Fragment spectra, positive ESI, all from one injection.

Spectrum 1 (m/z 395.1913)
120.081	100
136.076	92	C8H10NO+
86.096	71	C5H12N+
72.081	58	C4H10N+
70.065	41	C4H8N+
250.118	33	C12H16N3O3+ (loss of C6H11NO3)
84.081	33	C5H10N+
166.086	31	C9H12NO2+
74.060	28	C3H8NO+
116.071	27	C5H10NO2+
249.159	22	C14H21N2O2+ (loss of C4H6N2O4)
310.184	17
84.044	17	C4H6NO+
129.102	15	C6H13N2O+
341.154	15
130.086	14	C6H12NO2+
185.055	14	C7H9N2O4+
88.039	13	C3H6NO2+
164.107	13	C10H14NO+
56.050	13	C3H6N+
110.071	13	C5H8N3+
70.029	13	C3H4NO+
200.127	12	C10H18NO3+ (loss of C8H9N3O3)
187.108	12	C8H15N2O3+
119.081	12	C4H11N2O2+
233.092	11	C12H13N2O3+ (loss of C6H14N2O3)
146.060	11	C9H8NO+
219.149	11	C13H19N2O+ (loss of C5H8N2O5)
ID: Tentatively Asn-Tyr-Val, CC(C)C(NC(=O)C(Cc1ccc(O)cc1)NC(=O)C(N)CC(N)=O)C(=O)O or a related isomer (C18H26N4O6, [M+H]+). (p = 0.51). Retention time: 1.4 min.

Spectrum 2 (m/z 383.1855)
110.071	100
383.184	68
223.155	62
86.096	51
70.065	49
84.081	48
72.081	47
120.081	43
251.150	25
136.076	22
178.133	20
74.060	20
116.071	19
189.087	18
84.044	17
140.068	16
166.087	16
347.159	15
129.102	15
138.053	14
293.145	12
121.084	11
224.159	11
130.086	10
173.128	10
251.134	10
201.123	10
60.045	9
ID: Small ions: 116.071 C5H10NO2+, 86.096 C5H12N+, 84.081 C5H10N+, 84.044 C4H6NO+, 74.060 C3H8NO+, 72.081 C4H10N+, 70.065 C4H8N+, 60.045 C2H6NO+. No confident formula. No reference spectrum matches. Retention time: 1.4 min.

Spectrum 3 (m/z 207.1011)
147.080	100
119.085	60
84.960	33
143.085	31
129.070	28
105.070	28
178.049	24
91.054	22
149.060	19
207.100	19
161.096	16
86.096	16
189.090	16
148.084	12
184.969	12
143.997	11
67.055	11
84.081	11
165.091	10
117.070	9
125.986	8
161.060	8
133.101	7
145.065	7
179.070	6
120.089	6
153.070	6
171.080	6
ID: Losses from the precursor: H2O to 189.090, CH2O2 to 161.096, C2H4O2 to 147.080, CH2O2 + H2O to 143.085. Small ions: 143.085 C11H11+, 133.101 C10H13+, 129.070 C10H9+, 119.085 C9H11+, 117.070 C9H9+, 105.070 C8H9+, 91.054 C7H7+, 86.096 C5H12N+, 84.081 C5H10N+, 67.055 C5H7+. No confident formula. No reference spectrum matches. Retention time: 1.4 min.

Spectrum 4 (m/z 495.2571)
70.065	100	C4H8N+
110.071	99	C5H8N3+
309.180	73	C16H25N2O4+ (loss of C6H10N4O3)
235.119	61	C11H15N4O2+
72.081	54	C4H10N+
477.245	44	C22H33N6O6+ (loss of H2O)
86.096	35	C5H12N+
346.151	35	C16H20N5O4+ (loss of C6H15NO3)
84.081	32	C5H10N+
227.103	31
136.076	30	C8H10NO+
150.091	29	C9H12NO+
199.107	28	C9H15N2O3+
116.071	27	C5H10NO2+
495.257	27	C22H35N6O7+ (precursor)
358.198	22	C16H28N3O6+ (loss of C6H7N3O)
84.045	19	C4H6NO+
74.060	16	C3H8NO+
345.202	16
310.183	16
120.081	15
129.102	15	C6H13N2O+
243.134	14
164.107	14	C10H14NO+
130.086	12	C6H12NO2+
152.107	11	C9H14NO+
156.077	10	C6H10N3O2+
96.044	10	C5H6NO+
ID: Likely formula C22H34N6O7 ([M+H]+, ion C22H35N6O7+). (p = 0.86). Retention time: 1.4 min.
Ranked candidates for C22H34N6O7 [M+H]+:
- CCC(C)C(NC(=O)C(CCC(=O)O)NC(=O)C1CCCN1C(=O)C(N)Cc1cnc[nH]1)C(=O)O (in silico) 7%
- CC(C)CC(NC(=O)C(CCC(=O)O)NC(=O)C1CCCN1C(=O)C(N)Cc1cnc[nH]1)C(=O)O (in silico) 6%
- none of these 87%

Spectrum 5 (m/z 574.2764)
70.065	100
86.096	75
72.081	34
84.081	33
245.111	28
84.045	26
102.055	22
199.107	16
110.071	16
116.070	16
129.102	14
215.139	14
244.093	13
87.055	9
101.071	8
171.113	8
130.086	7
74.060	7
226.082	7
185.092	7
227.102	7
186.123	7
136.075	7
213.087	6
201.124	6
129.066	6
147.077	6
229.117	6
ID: Small ions: 130.086 C6H12NO2+, 129.102 C6H13N2O+, 129.066 C5H9N2O2+, 116.070 C5H10NO2+, 102.055 C4H8NO2+, 101.071 C4H9N2O+, 87.055 C3H7N2O+, 86.096 C5H12N+, 84.081 C5H10N+, 84.045 C4H6NO+, 74.060 C3H8NO+, 72.081 C4H10N+, 70.065 C4H8N+. No confident formula. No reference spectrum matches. Retention time: 1.4 min.

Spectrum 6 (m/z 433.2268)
86.096	100	C5H12N+
72.081	79	C4H10N+
70.065	43	C4H8N+
187.144	34	C9H19N2O2+
84.081	31	C5H10N+
74.060	25	C3H8NO+
110.071	24	C5H8N3+
215.139	22	C10H19N2O3+
116.071	18	C5H10NO2+
84.044	18	C4H6NO+
122.071	16	C6H8N3+
217.081	16	C8H13N2O5+
132.102	15	C6H14NO2+
201.123	15	C9H17N2O3+
102.055	14	C4H8NO2+
219.133	14	C9H19N2O4+
173.128	13	C8H17N2O2+
233.150	13	C10H21N2O4+
101.071	13	C4H9N2O+
140.069	12	C5H8N4O+•
203.103	11	C8H15N2O4+
231.097	11	C9H15N2O5+
88.039	10	C3H6NO2+
187.107	10	C8H15N2O3+
129.102	10	C6H13N2O+
173.092	10	C7H13N2O3+
136.076	10	C8H10NO+
201.087	9	C8H13N2O4+
ID: Likely formula C18H32N4O8 ([M+H]+, ion C18H33N4O8+). Class: Polypeptides. (p = 0.89). Retention time: 1.5 min.

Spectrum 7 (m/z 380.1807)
120.081	100
72.081	52	C4H10N+
219.149	41	C13H19N2O+ (loss of C5H7NO5)
86.096	16	C5H12N+
281.112	12	C13H17N2O5+ (loss of C5H9NO)
247.144	12	C14H19N2O2+ (loss of C4H7NO4)
70.065	12	C4H8N+
84.081	11	C5H10N+
121.084	8
220.153	7
116.071	5	C5H10NO2+
130.086	5	C6H12NO2+
110.071	5	C5H8N3+
ID: Tentatively Val-Phe-Asp, CC(C)C(N)C(=O)NC(Cc1ccccc1)C(=O)NC(CC(=O)O)C(=O)O or a related isomer (C18H25N3O6, [M+H]+). Class: Polypeptides. (p = 0.62). Retention time: 1.5 min.
Ranked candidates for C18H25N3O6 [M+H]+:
- Val-Phe-Asp, CC(C)C(N)C(=O)NC(Cc1ccccc1)C(=O)NC(CC(=O)O)C(=O)O 62%
- none of these 38%

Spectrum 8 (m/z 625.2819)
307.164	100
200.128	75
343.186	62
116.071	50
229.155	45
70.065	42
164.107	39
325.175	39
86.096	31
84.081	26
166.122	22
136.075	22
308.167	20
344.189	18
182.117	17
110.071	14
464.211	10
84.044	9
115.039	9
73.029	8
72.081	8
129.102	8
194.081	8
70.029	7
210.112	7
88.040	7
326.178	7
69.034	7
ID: Small ions: 116.071 C5H10NO2+, 115.039 C5H7O3+, 110.071 C5H8N3+, 88.040 C3H6NO2+, 86.096 C5H12N+, 84.081 C5H10N+, 84.044 C4H6NO+, 73.029 C3H5O2+, 72.081 C4H10N+, 70.065 C4H8N+, 70.029 C3H4NO+, 69.034 C4H5O+. No confident formula. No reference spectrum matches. Retention time: 1.5 min.

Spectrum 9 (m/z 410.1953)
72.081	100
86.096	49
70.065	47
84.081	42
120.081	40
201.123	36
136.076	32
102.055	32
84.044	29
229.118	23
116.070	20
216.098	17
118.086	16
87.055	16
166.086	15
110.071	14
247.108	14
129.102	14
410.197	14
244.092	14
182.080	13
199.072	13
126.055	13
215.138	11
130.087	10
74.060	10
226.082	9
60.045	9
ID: Small ions: 130.087 C6H12NO2+, 118.086 C5H12NO2+, 116.070 C5H10NO2+, 102.055 C4H8NO2+, 87.055 C3H7N2O+, 86.096 C5H12N+, 84.081 C5H10N+, 84.044 C4H6NO+, 74.060 C3H8NO+, 72.081 C4H10N+, 70.065 C4H8N+, 60.045 C2H6NO+. No confident formula. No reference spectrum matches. Retention time: 1.5 min.

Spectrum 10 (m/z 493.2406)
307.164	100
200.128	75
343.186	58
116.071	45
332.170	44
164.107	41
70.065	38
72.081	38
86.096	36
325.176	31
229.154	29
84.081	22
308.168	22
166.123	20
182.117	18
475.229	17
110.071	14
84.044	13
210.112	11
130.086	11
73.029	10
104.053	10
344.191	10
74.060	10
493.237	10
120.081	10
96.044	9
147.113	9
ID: Losses from the precursor: H2O to 475.229. Small ions: 147.113 C6H15N2O2+, 116.071 C5H10NO2+, 86.096 C5H12N+, 84.081 C5H10N+, 84.044 C4H6NO+, 74.060 C3H8NO+, 73.029 C3H5O2+, 72.081 C4H10N+, 70.065 C4H8N+. Formula candidates: C22H33N6O7+ 0.10. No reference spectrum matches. Retention time: 1.5 min.

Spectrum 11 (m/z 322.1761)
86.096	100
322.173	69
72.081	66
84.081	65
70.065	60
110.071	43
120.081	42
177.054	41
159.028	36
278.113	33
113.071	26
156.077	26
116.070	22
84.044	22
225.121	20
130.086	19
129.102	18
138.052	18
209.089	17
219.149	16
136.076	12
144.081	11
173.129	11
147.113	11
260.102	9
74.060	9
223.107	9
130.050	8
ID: Small ions: 144.081 C10H10N+, 136.076 C8H10NO+, 130.086 C6H12NO2+, 130.050 C5H8NO3+, 116.070 C5H10NO2+, 113.071 C5H9N2O+, 86.096 C5H12N+, 84.081 C5H10N+, 84.044 C4H6NO+, 74.060 C3H8NO+, 72.081 C4H10N+, 70.065 C4H8N+. Formula candidates: C16H24N3O4+ 0.24. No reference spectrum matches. Retention time: 1.5 min.

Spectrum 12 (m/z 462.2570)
86.096	100	C5H12N+
72.081	86	C4H10N+
70.065	44	C4H8N+
84.081	32	C5H10N+
84.044	26	C4H6NO+
116.070	22	C5H10NO2+
102.055	21	C4H8NO2+
200.128	20	C10H18NO3+
110.071	18	C5H8N3+
74.060	16	C3H8NO+
215.139	15	C10H19N2O3+
129.102	14	C6H13N2O+
243.133	14	C11H19N2O4+
233.150	14	C10H21N2O4+
226.119	13	C10H16N3O3+
132.102	13	C6H14NO2+
173.092	13	C7H13N2O3+
164.106	13	C10H14NO+
201.122	12	C9H17N2O3+
408.213	12
130.086	12	C6H12NO2+
88.039	12	C3H6NO2+
245.077	12	C9H13N2O6+
217.081	11	C8H13N2O5+
244.130	10	C10H18N3O4+
197.128	10	C10H17N2O2+
101.071	9	C4H9N2O+
201.087	9	C8H13N2O4+
ID: Tentative composition C19H36N5O8+. This ion alone may not settle the call. (p = 0.68). Retention time: 1.5 min.

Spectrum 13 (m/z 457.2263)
70.065	100	C4H8N+
86.096	54	C5H12N+
84.081	41	C5H10N+
110.071	31	C5H8N3+
72.081	26	C4H10N+
84.044	23	C4H6NO+
116.071	22	C5H10NO2+
130.050	18	C5H8NO3+
147.076	17	C5H11N2O3+
217.119	17	C9H17N2O4+
373.176	16
136.076	15	C8H10NO+
245.113	13	C10H17N2O5+
129.102	13	C6H13N2O+
156.077	12	C6H10N3O2+
130.086	11	C6H12NO2+
87.055	10	C3H7N2O+
74.060	9	C3H8NO+
120.081	9
88.039	8	C3H6NO2+
147.113	7	C6H15N2O2+
102.055	7	C4H8NO2+
244.129	7	C10H18N3O4+
166.086	7	C9H12NO2+
85.028	7	C4H5O2+
143.118	6	C7H15N2O+
229.155	6	C11H21N2O3+
155.081	6	C7H11N2O2+
ID: Tentative composition C20H33N4O8+. This ion alone may not settle the call. (p = 0.62). Retention time: 1.5 min.

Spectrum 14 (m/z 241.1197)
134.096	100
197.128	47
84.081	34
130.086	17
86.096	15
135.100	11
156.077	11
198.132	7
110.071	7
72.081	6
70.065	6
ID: Small ions: 134.096 C9H12N+, 86.096 C5H12N+, 84.081 C5H10N+, 72.081 C4H10N+, 70.065 C4H8N+. No confident formula. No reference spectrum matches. Retention time: 1.5 min.

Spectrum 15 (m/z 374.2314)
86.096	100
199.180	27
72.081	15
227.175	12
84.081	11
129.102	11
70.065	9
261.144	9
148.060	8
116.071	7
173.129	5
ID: Small ions: 116.071 C5H10NO2+, 86.096 C5H12N+, 84.081 C5H10N+, 72.081 C4H10N+, 70.065 C4H8N+. No confident formula. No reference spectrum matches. Retention time: 1.5 min.

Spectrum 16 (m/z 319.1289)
319.128	100	C16H19N2O5+ (precursor)
211.087	83	C13H11N2O+ (loss of C3H8O4)
86.096	79	C5H12N+
301.117	69	C16H17N2O4+ (loss of H2O)
70.065	58	C4H8N+
84.081	53	C5H10N+
188.071	48	C11H10NO2+ (loss of C5H9NO3)
72.081	39	C4H10N+
116.071	37	C5H10NO2+
120.081	30
132.081	26	C9H10N+ (loss of C7H9NO5)
170.060	26	C11H8NO+ (loss of C5H11NO4)
130.065	26	C9H8N+ (loss of C7H11NO5)
110.071	25
302.117	24
216.113	22	C14H16O2+•
187.086	22	C11H11N2O+ (loss of C5H8O4)
84.044	20	C4H6NO+
130.086	16	C6H12NO2+ (loss of C10H7NO3)
129.102	16	C6H13N2O+ (loss of C10H6O4)
244.108	15
136.076	14	C8H10NO+ (loss of C8H9NO4)
159.092	14	C10H11N2+ (loss of C6H8O5)
85.040	13	C3H5N2O+
212.089	12
241.098	11	C14H13N2O2+ (loss of C2H6O3)
147.113	11
285.086	10	C15H13N2O4+ (loss of CH6O)
ID: Likely formula C16H18N2O5 ([M+H]+, ion C16H19N2O5+). This scan alone may not settle the call. (p = 0.73). Retention time: 1.5 min.
Ranked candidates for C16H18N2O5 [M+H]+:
- 1-(9H-pyrido[3,4-b]indol-1-yl)pentane-1,2,3,4,5-pentol, OCC(O)C(O)C(O)C(O)c1nccc2c1[nH]c1ccccc12 (in silico) 8%
- OCc1cc2c([nH]c3ccccc32)c(C(O)C(O)C(O)CO)n1 4%
- 1-(1H-perimidin-2-yl)pentane-1,2,3,4,5-pentol, OCC(O)C(O)C(O)C(O)C1=Nc2cccc3cccc(c23)N1 3%
- none of these 85%

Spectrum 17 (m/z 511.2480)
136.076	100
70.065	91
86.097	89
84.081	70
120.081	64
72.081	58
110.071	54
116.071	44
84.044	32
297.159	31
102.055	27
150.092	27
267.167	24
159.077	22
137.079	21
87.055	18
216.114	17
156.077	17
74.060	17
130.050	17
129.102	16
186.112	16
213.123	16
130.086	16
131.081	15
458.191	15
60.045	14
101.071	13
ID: Small ions: 150.092 C9H12NO+, 131.081 C5H11N2O2+, 130.050 C5H8NO3+, 116.071 C5H10NO2+, 102.055 C4H8NO2+, 101.071 C4H9N2O+, 87.055 C3H7N2O+, 86.097 C5H12N+, 84.081 C5H10N+, 84.044 C4H6NO+, 74.060 C3H8NO+, 72.081 C4H10N+, 70.065 C4H8N+, 60.045 C2H6NO+. No confident formula. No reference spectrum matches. Retention time: 1.5 min.

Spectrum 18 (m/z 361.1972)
200.128	100	C10H18NO3+ (loss of C6H11NO4)
307.164	51	C16H23N2O4+ (loss of 3 H2O)
325.175	38	C16H25N2O5+ (loss of 2 H2O)
116.070	23	C5H10NO2+
86.096	22	C5H12N+
164.107	21	C10H14NO+ (loss of C6H15NO6)
343.186	20	C16H27N2O6+ (loss of H2O)
218.139	14	C10H20NO4+ (loss of C6H9NO3)
70.065	13	C4H8N+
182.117	11	C10H16NO2+ (loss of C6H13NO5)
201.132	11
308.168	11
229.154	11	C11H21N2O3+ (loss of C5H8O4)
72.081	9	C4H10N+
326.178	8
84.081	7	C5H10N+
166.123	7	C10H16NO+ (loss of C6H13NO6)
171.092	7	C11H11N2+ (loss of C5H18O7)
194.081	6	C10H12NO3+ (loss of C6H17NO4)
361.196	5	C16H29N2O7+ (precursor)
210.112	5	C11H16NO3+ (loss of C5H13NO4)
81.034	4	C5H5O+
170.081	4	C8H12NO3+ (loss of C8H17NO4)
344.190	4
129.102	4	C6H13N2O+
ID: Likely formula C16H28N2O7 ([M+H]+, ion C16H29N2O7+). Class: Carboxylic acids and derivatives. (p = 0.77). Retention time: 1.6 min.

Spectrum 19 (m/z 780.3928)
110.071	100	C5H8N3+
437.214	62
72.081	51	C4H10N+
243.109	44
227.103	39
225.098	33
235.119	32	C11H15N4O2+
70.065	29	C4H8N+
74.060	28	C3H8NO+
209.092	22	C10H13N2O3+
340.162	16
326.171	13
126.055	12	C6H8NO2+
138.066	11	C6H8N3O+
166.061	10	C7H8N3O2+
98.060	9	C5H8NO+
84.081	5	C5H10N+
156.076	5	C6H10N3O2+
438.217	4
173.129	4	C8H17N2O2+
ID: Tentative composition C34H54N9O12+. (p = 0.69). Retention time: 1.6 min.
Ranked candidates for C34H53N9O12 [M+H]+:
- CC(=O)NC(C(=O)NC(C(=O)NC(C(=O)N1CCCC1C(=O)N1CCCC1C(=O)NC(Cc1cnc[nH]1)C(=O)NC(CO)C(=O)O)C(C)C)C(C)O)C(C)O (in silico) 16%
- none of these 84%

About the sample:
Organism: Mus musculus
Instrument: Q Exactive
Study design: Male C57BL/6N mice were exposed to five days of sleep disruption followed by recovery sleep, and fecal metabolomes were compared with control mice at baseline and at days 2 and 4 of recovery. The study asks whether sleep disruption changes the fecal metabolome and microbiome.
Strain: C57BL/6N
Material: feces
Method: C18 UHPLC, Q Exactive, positive mode
Project: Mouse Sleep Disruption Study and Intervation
